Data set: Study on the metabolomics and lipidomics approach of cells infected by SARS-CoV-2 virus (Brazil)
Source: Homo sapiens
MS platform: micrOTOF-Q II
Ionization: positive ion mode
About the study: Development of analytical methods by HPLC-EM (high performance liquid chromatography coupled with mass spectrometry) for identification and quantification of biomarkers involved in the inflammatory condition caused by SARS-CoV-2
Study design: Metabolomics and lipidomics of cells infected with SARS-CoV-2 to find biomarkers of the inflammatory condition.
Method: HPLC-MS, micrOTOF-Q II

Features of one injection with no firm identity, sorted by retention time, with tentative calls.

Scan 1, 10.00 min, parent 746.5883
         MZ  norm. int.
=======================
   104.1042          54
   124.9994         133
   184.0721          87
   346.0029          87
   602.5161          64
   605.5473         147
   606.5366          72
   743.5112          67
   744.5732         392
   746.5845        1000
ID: Ion formula probably C45H80NO7+.

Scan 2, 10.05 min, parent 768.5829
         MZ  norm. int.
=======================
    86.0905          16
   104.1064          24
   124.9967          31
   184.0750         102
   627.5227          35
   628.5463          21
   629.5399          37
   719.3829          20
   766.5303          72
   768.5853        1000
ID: Likely the lipid PC O-36:4 (C44H82NO7P, [M+H]+).

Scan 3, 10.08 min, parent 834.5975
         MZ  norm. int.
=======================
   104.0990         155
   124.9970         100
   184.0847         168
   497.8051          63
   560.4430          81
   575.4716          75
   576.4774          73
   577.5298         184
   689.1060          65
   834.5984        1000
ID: Ion formula probably C48H85NO8P+. A better scan would help confirm this.
